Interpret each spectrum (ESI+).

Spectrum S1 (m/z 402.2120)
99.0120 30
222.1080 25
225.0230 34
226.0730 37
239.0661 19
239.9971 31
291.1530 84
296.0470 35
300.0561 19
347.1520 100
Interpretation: Reads as siloxane background ion. This scan alone may not settle the call. (p = 0.93). It comes off at 18.6 min.

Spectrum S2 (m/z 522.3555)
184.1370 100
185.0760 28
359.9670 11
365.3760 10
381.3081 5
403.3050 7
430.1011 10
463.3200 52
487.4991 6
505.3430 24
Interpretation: The ion is C26H53NO7P+. This scan alone may not settle the call. It comes off at 18.6 min.

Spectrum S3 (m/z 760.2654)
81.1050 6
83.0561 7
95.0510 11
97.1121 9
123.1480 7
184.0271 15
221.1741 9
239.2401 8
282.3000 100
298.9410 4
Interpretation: Best ion formula, uncertain: C33H46NO19+. Some main peaks are unassigned, so the spectrum may be mixed. It comes off at 18.6 min.

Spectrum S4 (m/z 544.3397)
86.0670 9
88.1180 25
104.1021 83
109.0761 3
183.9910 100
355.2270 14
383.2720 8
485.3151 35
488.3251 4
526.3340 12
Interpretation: Tentatively the lipid LPC 20:4 (C28H50NO7P, [M+H]+). It comes off at 18.6 min.

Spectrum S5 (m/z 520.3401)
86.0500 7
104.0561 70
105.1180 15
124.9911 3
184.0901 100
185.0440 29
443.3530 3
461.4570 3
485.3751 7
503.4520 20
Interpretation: The ion is C26H51NO7P+. This scan alone may not settle the call. It comes off at 18.6 min.

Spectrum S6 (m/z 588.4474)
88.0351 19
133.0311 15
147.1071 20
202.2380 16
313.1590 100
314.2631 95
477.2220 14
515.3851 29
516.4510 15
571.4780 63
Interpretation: The ion is C32H62NO8+. This scan alone may not settle the call. It comes off at 18.6 min.

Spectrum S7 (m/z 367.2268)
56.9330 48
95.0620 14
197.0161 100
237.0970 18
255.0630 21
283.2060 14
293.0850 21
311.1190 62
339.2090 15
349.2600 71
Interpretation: Best ion formula, uncertain: C24H31O3+. Some main peaks are unassigned, so the spectrum may be mixed. It comes off at 18.6 min.

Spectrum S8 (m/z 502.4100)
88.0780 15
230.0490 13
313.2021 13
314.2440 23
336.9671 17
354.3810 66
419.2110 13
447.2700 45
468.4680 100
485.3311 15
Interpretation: The ion is C28H56NO6+. This scan alone may not settle the call. Some main peaks are unassigned, so the spectrum may be mixed. It comes off at 18.6 min.

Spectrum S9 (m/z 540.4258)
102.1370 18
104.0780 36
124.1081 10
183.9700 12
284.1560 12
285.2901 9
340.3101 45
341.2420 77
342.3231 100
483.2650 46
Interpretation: Best ion formula, uncertain: C31H58NO6+. Some main peaks are unassigned, so the spectrum may be mixed. It comes off at 18.6 min.

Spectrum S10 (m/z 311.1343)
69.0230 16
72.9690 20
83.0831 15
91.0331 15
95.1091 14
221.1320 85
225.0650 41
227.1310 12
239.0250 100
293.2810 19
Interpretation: Reads as siloxane background ion. This scan alone may not settle the call. (p = 0.93). It comes off at 18.6 min.

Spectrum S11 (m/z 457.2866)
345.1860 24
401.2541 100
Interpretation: Best ion formula, uncertain: C28H42O3P+. This scan alone may not settle the call. Some main peaks are unassigned, so the spectrum may be mixed. It comes off at 18.6 min.

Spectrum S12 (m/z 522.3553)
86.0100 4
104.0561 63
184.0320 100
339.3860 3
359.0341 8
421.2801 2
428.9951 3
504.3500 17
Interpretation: The ion is C26H53NO7P+. This scan alone may not settle the call. It comes off at 18.6 min.

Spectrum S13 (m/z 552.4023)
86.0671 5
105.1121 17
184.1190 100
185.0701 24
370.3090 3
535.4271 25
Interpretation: The ion is C28H59NO7P+. This scan alone may not settle the call. Some main peaks are unassigned, so the spectrum may be mixed. It comes off at 18.6 min.

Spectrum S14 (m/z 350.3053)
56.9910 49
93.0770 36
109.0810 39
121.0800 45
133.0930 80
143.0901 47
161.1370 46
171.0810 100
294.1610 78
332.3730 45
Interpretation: Best ion formula, uncertain: C22H40NO2+. It comes off at 18.6 min.

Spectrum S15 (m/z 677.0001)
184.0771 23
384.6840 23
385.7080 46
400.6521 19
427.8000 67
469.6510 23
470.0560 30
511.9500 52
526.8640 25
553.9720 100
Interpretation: Reads as inorganic or metal-containing ion. (p = 0.65). It comes off at 18.6 min.

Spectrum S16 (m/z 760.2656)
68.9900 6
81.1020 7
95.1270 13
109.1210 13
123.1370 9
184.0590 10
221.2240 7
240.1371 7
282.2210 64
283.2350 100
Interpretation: Best ion formula, uncertain: C33H46NO19+. This scan alone may not settle the call. Some main peaks are unassigned, so the spectrum may be mixed. It comes off at 18.6 min.

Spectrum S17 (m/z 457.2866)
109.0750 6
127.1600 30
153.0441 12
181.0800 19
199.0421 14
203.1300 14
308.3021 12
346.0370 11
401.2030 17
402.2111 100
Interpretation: Best ion formula, uncertain: C28H42O3P+. This scan alone may not settle the call. Some main peaks are unassigned, so the spectrum may be mixed. It comes off at 18.6 min.

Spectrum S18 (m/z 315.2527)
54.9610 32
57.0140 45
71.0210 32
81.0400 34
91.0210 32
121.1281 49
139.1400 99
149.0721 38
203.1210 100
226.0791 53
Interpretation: The ion is C18H35O4+. This scan alone may not settle the call. Some main peaks are unassigned, so the spectrum may be mixed. It comes off at 18.6 min.

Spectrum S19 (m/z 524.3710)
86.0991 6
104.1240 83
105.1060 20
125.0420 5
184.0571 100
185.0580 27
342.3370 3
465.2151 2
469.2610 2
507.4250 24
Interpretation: Best ion formula, uncertain: C26H55NO7P+. It comes off at 18.6 min.

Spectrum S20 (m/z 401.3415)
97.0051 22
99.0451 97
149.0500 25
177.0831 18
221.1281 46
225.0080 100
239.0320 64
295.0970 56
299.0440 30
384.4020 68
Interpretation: The ion is C27H45O2+. This scan alone may not settle the call. Some main peaks are unassigned, so the spectrum may be mixed. It comes off at 18.6 min.

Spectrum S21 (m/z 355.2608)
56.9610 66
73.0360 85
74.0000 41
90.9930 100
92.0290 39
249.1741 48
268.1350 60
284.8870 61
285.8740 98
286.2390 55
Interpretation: Best ion formula, uncertain: C22H36NaO2+. This ion alone may not settle the call. Some main peaks are unassigned, so the spectrum may be mixed. It comes off at 18.6 min.

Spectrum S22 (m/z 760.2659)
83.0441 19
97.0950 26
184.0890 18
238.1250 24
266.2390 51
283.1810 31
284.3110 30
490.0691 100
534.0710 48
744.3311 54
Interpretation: Best ion formula, uncertain: C33H46NO19+. This scan alone may not settle the call. Some main peaks are unassigned, so the spectrum may be mixed. It comes off at 18.6 min.

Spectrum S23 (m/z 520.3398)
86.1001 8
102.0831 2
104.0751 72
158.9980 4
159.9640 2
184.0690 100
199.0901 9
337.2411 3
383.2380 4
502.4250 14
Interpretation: The ion is C26H51NO7P+. It comes off at 18.6 min.

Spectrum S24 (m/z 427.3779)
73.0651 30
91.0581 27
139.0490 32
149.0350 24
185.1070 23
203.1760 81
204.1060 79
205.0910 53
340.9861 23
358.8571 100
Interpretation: The ion is C26H51O4+. This scan alone may not settle the call. Some main peaks are unassigned, so the spectrum may be mixed. It comes off at 18.6 min.

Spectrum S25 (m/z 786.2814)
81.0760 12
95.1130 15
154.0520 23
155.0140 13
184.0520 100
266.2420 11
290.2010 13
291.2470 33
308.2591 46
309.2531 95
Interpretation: Best ion formula, uncertain: C35H48NO19+. This scan alone may not settle the call. Some main peaks are unassigned, so the spectrum may be mixed. It comes off at 18.6 min.

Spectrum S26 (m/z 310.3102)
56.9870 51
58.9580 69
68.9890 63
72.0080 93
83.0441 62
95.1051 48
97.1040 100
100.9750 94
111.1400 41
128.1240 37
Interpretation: No annotation. It comes off at 18.6 min.

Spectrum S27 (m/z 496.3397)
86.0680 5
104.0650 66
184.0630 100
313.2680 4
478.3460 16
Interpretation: Best ion formula, uncertain: C24H51NO7P+. This scan alone may not settle the call. It comes off at 18.6 min.

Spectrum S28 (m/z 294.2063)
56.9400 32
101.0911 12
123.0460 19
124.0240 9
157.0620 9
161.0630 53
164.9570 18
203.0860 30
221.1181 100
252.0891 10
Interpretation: Best ion formula, uncertain: C17H28NO3+. Some main peaks are unassigned, so the spectrum may be mixed. It comes off at 18.6 min.

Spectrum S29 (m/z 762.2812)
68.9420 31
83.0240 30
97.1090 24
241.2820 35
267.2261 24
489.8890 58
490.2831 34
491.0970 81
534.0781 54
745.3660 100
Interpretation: No confident match or formula. It comes off at 18.6 min.

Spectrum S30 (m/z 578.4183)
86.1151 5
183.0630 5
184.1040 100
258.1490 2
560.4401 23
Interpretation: The ion is C30H61NO7P+. This scan alone may not settle the call. Some main peaks are unassigned, so the spectrum may be mixed. It comes off at 18.6 min.

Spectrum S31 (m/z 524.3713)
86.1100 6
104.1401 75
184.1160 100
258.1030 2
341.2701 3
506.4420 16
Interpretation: Best ion formula, uncertain: C26H55NO7P+. Some main peaks are unassigned, so the spectrum may be mixed. It comes off at 18.6 min.

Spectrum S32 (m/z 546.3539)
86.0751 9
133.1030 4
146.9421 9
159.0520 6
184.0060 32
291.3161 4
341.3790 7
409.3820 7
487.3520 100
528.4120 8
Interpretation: Likely formula C26H54NO7P ([M+Na]+, ion C26H54NNaO7P+). Likely class: Glycerophospholipids. This scan alone may not settle the call. (p = 0.87). It comes off at 18.6 min.
Peaks: 487.3520 = C25H53NaO5P+ (CHNO2 lost)

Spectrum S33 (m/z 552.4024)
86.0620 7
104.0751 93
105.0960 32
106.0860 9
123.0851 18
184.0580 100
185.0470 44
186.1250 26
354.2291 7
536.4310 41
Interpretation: The ion is C28H59NO7P+. This scan alone may not settle the call. It comes off at 18.6 min.

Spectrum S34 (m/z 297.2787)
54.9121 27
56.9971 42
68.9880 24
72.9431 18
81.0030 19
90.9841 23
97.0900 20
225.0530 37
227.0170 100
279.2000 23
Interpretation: Best ion formula, uncertain: C19H37O2+. Some main peaks are unassigned, so the spectrum may be mixed. It comes off at 18.6 min.

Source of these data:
Organism: Homo sapiens
Mass spectrometer: Orbitrap Eclipse
Study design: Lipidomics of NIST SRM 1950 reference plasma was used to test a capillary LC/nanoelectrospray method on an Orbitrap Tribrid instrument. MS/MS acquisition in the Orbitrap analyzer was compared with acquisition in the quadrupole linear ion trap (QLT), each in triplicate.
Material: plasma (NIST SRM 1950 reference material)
Method: MS/MS in quadrupole linear ion trap
Project: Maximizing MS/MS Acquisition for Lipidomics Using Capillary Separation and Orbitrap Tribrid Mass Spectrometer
